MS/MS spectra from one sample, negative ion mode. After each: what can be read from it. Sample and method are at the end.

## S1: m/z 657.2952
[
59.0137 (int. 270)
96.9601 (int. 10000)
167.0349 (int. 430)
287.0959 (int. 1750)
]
Tentative composition C32H49O12S-. Confidence 0.51. CE 27.5.
Annotated peaks: 287.0959 C13H19O5S-; 167.0349 C8H7O4-; 96.9601 HO4S-
Possible structures for C32H50O12S [M-H]- (probability): CC1CCC2(OC1)OC1CC3C4C(O)C=C5CC(O)CC(OC6OCC(OS(=O)(=O)O)C(O)C6O)C5(C)C4CCC3(C)C1C2C (0.15); other (0.85)

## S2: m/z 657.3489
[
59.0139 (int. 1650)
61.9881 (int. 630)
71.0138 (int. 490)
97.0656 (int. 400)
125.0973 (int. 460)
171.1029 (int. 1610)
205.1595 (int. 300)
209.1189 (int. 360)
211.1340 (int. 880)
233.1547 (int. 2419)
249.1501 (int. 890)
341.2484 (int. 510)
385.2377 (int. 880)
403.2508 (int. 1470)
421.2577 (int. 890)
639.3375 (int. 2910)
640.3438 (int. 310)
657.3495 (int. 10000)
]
Tentative composition C33H53O13-. Likely class: Steroids and steroid derivatives. Confidence 0.81. CE 27.5.
Annotated peaks: 657.3495 precursor; 639.3375 C33H51O12- loss of H2O; 341.2484 C23H33O2-; 249.1501 C15H21O3-; 233.1547 C15H21O2-; 211.1340 C12H19O3-; 209.1189 C12H17O3-; 205.1595 C14H21O-; 171.1029 C9H15O3-; 125.0973 C8H13O-; 97.0656 C6H9O-; 71.0138 C3H3O2-; 59.0139 C2H3O2-

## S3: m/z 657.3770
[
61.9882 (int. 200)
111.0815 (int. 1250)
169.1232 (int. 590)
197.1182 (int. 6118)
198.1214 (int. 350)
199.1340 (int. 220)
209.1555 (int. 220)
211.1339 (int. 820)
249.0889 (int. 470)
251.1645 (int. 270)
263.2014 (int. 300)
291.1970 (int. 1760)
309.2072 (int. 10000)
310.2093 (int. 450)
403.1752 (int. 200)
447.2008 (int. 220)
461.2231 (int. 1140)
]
Small ions: 169.1232 C10H17O2-, 111.0815 C7H11O-. CE 27.5.

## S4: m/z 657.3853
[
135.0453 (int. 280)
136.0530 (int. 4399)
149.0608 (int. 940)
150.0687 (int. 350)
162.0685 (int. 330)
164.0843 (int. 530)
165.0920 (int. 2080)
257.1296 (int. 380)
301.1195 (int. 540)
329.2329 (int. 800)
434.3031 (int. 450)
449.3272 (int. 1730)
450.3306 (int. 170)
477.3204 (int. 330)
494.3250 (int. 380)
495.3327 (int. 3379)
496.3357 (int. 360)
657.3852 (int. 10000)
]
C34H57O12-; most likely C34H58O12 as [M-H]-. No structure assigned. Confidence 0.75. CE 27.5.
Annotated peaks: 657.3852 precursor; 495.3327 C28H47O7-; 449.3272 C27H45O5-; 434.3031 C26H42O5-•; 329.2329 C18H33O5-; 165.0920 C10H13O2-; 164.0843 C10H12O2-•; 149.0608 C9H9O2-; 136.0530 C8H8O2-•; 135.0453 C8H7O2-

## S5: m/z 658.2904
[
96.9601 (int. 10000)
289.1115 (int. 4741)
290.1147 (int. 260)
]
Tentative formulas, best first: C31H48NO12S- 0.69. If right, neutral C31H49NO12S, [M-H]-. Assuming C31H48NO12S-: fragments: 289.1115 C13H21O5S-, 96.9601 HO4S-. CE 27.5.

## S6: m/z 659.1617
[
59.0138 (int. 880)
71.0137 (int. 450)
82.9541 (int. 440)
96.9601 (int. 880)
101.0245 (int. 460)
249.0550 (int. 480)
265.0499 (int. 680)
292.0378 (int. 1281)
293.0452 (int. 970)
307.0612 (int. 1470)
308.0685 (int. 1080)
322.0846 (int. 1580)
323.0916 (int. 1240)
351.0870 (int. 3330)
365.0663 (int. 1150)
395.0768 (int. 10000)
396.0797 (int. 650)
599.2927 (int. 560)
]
C31H31O16-; most likely C31H32O16 as [M-H]-. No structure assigned. Likely class: Lignan glycosides. Confidence 0.84. CE 27.5.
Annotated peaks: 395.0768 C21H15O8-; 365.0663 C20H13O7-; 351.0870 C20H15O6-; 322.0846 C19H14O5-•; 308.0685 C18H12O5-•; 307.0612 C18H11O5-; 293.0452 C17H9O5-; 101.0245 C4H5O3-; 71.0137 C3H3O2-; 59.0138 C2H3O2-

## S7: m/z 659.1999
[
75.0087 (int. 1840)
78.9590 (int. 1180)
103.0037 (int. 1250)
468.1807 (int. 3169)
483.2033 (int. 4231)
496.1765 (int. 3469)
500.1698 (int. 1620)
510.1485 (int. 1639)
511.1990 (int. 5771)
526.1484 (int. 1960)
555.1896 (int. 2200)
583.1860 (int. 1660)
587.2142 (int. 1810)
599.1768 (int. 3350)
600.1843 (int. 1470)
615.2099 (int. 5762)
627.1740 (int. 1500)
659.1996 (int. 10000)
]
Neutral losses: CH4O to 627.1740, CO2 to 615.2099. Small ions: 103.0037 C3H3O4-, 75.0087 C2H3O3-. CE 27.5.

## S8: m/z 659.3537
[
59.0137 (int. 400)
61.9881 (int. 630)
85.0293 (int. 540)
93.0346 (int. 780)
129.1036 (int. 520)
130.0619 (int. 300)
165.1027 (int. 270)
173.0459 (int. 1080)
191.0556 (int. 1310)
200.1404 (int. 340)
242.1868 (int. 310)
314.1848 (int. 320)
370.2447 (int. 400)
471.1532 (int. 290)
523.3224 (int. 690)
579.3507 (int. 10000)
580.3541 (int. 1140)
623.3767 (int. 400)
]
Small ions: 173.0459 C7H9O5-, 129.1036 C6H13N2O-, 93.0346 C6H5O-, 85.0293 C4H5O2-. CE 27.5.

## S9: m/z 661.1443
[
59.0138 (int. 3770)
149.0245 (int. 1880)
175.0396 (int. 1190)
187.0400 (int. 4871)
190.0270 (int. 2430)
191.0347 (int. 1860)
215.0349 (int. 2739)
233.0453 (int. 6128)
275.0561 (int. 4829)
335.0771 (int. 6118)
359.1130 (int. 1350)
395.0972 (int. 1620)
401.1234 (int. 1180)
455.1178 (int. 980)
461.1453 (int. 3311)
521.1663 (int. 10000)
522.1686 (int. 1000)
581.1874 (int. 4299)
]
Neutral losses: SO3 to 581.1874. Small ions: 59.0138 C2H3O2-. CE 27.5.

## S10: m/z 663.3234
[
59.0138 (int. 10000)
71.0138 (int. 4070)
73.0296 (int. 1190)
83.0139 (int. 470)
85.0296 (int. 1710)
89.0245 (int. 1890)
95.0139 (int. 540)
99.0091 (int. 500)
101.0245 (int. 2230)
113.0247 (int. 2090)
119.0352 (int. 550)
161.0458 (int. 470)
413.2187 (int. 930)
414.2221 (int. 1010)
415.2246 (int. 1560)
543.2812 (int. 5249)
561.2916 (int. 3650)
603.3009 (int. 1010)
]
Tentative composition C31H51O15-. Confidence 0.90. CE 27.5.
Annotated peaks: 561.2916 C27H45O12-; 543.2812 C27H43O11-; 413.2187 C21H33O8-; 161.0458 C6H9O5-; 119.0352 C4H7O4-; 113.0247 C5H5O3-; 101.0245 C4H5O3-; 99.0091 C4H3O3-; 95.0139 C5H3O2-; 89.0245 C3H5O3-; 85.0296 C4H5O2-; 83.0139 C4H3O2-; 73.0296 C3H5O2-; 71.0138 C3H3O2-; 59.0138 C2H3O2-

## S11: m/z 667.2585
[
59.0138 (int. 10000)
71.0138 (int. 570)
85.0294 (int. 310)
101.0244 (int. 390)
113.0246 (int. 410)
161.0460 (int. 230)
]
Tentative formulas, best first: C25H48O18P- 0.60. Assuming C25H48O18P-: peaks explained: 113.0246 C5H5O3-, 71.0138 C3H3O2-, 59.0138 C2H3O2-. CE 27.5.

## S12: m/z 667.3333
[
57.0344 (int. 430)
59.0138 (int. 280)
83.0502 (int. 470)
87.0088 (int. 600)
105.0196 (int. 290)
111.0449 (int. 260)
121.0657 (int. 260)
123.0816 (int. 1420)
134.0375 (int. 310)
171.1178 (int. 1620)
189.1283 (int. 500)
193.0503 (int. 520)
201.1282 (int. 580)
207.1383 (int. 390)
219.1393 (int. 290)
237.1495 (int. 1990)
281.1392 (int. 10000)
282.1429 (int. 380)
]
Tentative formulas, best first: C34H51O13- 0.89. Assuming C34H51O13-: assigned ions: 281.1392 C15H21O5-, 237.1495 C14H21O3-, 201.1282 C14H17O-, 193.0503 C10H9O4-, 189.1283 C13H17O-, 171.1178 C13H15-, 123.0816 C8H11O-, 87.0088 C3H3O3-, 83.0502 C5H7O-, 57.0344 C3H5O-. CE 27.5.

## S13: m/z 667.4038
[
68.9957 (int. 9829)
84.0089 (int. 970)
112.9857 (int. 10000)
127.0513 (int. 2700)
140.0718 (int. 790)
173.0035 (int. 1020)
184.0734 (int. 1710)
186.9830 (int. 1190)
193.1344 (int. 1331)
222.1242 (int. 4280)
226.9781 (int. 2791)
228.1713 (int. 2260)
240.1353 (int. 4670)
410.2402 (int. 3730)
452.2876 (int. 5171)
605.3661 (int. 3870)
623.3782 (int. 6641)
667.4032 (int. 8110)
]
Small ions: 140.0718 C7H10NO2-, 127.0513 C5H7N2O2-, 84.0089 C3H2NO2-. CE 27.5.

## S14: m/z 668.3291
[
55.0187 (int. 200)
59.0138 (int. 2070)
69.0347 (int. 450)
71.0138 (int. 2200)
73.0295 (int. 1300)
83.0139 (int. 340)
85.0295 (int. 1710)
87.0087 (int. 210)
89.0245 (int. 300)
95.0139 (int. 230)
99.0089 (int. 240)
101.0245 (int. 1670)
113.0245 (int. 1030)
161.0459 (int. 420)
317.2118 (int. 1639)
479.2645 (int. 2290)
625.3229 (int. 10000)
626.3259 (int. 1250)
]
Tentative composition C33H50NO13-. Confidence 0.83. CE 27.5.
Annotated peaks: 625.3229 C32H49O12- loss of HNCO; 479.2645 C26H39O8-; 317.2118 C20H29O3-; 161.0459 C6H9O5-; 113.0245 C5H5O3-; 101.0245 C4H5O3-; 85.0295 C4H5O2-; 73.0295 C3H5O2-; 71.0138 C3H3O2-; 69.0347 C4H5O-; 59.0138 C2H3O2-

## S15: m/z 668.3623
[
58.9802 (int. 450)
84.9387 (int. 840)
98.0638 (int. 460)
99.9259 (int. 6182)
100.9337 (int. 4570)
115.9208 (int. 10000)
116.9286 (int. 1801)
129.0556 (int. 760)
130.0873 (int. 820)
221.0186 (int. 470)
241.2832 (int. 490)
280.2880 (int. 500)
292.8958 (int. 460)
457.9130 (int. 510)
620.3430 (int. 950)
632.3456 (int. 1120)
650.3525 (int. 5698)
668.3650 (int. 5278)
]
Neutral losses: H2O to 650.3525. Small ions: 130.0873 C6H12NO2-, 129.0556 C6H9O3-. CE 27.5.

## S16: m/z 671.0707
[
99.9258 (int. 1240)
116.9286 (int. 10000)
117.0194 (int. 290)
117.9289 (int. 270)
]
Reads as inorganic or metal-containing ion. Confidence 0.65. CE 27.5.

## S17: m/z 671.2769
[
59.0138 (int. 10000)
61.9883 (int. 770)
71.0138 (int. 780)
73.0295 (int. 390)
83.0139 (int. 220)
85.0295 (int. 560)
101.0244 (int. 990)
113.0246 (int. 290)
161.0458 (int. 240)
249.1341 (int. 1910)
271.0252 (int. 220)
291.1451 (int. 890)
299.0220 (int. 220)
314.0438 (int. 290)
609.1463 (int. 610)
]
Small ions: 101.0244 C4H5O3-, 85.0295 C4H5O2-, 71.0138 C3H3O2-, 59.0138 C2H3O2-. Tentative formulas, best first: C41H39N2O7- 0.25. CE 27.5.

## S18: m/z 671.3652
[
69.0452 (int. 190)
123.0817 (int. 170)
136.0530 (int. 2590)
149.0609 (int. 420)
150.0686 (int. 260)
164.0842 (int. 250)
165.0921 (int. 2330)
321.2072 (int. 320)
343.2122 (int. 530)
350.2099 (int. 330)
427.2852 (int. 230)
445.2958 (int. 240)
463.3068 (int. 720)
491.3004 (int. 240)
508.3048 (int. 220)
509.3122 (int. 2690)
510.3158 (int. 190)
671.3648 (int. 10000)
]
Neutral losses: C6H10O5 to 509.3122. Tentative formulas, best first: C34H55O13- 0.88. Assuming C34H55O13-: peaks explained: 509.3122 C28H45O8-, 463.3068 C27H43O6-, 445.2958 C27H41O5-, 427.2852 C27H39O4-, 343.2122 C18H31O6-, 321.2072 C19H29O4-, 165.0921 C10H13O2-, 149.0609 C9H9O2-, 123.0817 C8H11O-. CE 27.5.

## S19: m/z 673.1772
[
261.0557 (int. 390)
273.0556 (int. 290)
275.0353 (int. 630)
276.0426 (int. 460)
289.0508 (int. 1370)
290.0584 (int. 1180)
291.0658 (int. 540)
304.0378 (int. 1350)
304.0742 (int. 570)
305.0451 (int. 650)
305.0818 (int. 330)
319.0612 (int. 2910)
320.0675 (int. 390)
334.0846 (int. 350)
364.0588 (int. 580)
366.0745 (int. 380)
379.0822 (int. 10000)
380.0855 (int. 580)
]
[M-H]- of C32H34O16; a weak lead is COc1cc2c(OC3OCC(O)C(O)C3OC3OC(CO)C(O)C(O)C3O)c3c(c(-c4ccc5c(c4)OCO5)c2cc1OC)C(=O)OC3 or something close to it. Confidence 0.51. CE 27.5.
Annotated peaks: 379.0822 C21H15O7-; 319.0612 C19H11O5-; 291.0658 C18H11O4-; 290.0584 C18H10O4-•

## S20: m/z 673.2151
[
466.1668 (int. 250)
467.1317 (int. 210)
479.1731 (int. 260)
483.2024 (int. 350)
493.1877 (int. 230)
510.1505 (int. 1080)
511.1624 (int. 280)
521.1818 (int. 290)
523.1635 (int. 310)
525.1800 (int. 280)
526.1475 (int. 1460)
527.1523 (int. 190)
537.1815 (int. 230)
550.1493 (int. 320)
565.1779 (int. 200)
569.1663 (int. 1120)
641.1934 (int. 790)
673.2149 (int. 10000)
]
Neutral losses: C6H10O5 to 511.1624. CE 27.5.

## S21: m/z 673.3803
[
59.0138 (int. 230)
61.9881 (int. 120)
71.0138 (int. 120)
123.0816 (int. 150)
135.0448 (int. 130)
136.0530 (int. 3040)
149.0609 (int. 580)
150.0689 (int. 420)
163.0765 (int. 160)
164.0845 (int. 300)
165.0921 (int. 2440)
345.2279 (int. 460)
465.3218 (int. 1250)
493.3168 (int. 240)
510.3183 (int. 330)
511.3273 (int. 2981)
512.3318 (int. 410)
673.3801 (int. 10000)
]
Tentative composition C34H57O13-. Confidence 0.56. CE 27.5.
Annotated peaks: 673.3801 precursor; 511.3273 C28H47O8-; 493.3168 C28H45O7-; 465.3218 C27H45O6-; 345.2279 C18H33O6-; 165.0921 C10H13O2-; 163.0765 C10H11O2-; 150.0689 C9H10O2-•; 149.0609 C9H9O2-; 136.0530 C8H8O2-•; 135.0448 C8H7O2-; 123.0816 C8H11O-; 59.0138 C2H3O2-

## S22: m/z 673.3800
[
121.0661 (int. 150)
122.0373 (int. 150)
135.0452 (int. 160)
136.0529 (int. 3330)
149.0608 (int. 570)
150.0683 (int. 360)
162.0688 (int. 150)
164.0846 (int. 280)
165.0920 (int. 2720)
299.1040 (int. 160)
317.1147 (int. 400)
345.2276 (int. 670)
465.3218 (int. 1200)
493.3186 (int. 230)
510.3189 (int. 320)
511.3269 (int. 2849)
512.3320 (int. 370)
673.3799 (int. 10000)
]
Tentative composition C34H57O13-. Confidence 0.56. CE 27.5.
Annotated peaks: 673.3799 precursor; 511.3269 C28H47O8-; 493.3186 C28H45O7-; 465.3218 C27H45O6-; 165.0920 C10H13O2-; 150.0683 C9H10O2-•; 149.0608 C9H9O2-; 136.0529 C8H8O2-•; 135.0452 C8H7O2-; 121.0661 C8H9O-

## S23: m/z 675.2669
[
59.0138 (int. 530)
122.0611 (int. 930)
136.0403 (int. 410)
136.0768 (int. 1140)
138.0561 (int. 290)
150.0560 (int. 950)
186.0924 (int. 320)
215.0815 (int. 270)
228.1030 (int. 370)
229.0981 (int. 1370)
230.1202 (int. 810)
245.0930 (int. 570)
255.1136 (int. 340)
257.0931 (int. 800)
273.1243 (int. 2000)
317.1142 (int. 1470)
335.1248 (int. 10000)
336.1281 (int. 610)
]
Small ions: 136.0768 C8H10NO-, 122.0611 C7H8NO-, 59.0138 C2H3O2-. CE 27.5.

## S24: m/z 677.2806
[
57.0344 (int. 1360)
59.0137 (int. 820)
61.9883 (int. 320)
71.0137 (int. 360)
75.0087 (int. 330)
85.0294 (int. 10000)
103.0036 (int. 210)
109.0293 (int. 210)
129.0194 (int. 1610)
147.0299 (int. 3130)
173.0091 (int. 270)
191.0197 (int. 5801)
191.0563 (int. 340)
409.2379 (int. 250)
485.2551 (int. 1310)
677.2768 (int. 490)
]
Tentative composition C34H45O14-. Confidence 0.51. CE 27.5.
Annotated peaks: 677.2768 precursor; 485.2551 C28H37O7-; 191.0197 C6H7O7-; 147.0299 C5H7O5-; 129.0194 C5H5O4-; 85.0294 C4H5O2-; 59.0137 C2H3O2-; 57.0344 C3H5O-

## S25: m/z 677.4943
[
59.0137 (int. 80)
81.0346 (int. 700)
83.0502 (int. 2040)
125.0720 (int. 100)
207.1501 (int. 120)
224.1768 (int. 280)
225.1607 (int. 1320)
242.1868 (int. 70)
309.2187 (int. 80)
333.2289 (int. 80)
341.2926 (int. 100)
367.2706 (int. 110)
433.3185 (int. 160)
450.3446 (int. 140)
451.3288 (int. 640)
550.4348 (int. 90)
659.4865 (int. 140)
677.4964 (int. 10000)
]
Tentative composition C36H65N6O6-. Confidence 0.81. CE 27.5.
Annotated peaks: 677.4964 precursor; 659.4865 C36H63N6O5- loss of H2O; 550.4348 C30H56N5O4-; 451.3288 C24H43N4O4-; 450.3446 C24H44N5O3-; 433.3185 C24H41N4O3-; 341.2926 C18H37N4O2-; 225.1607 C12H21N2O2-; 224.1768 C12H22N3O-; 207.1501 C12H19N2O-; 125.0720 C6H9N2O-; 83.0502 C5H7O-; 81.0346 C5H5O-

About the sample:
Source given for the study: Rostellularia procumbens
Instrument: Q Exactive
Project: Reference metabolome of Rostellularia procumbens, several tissues, redundant spectra removed
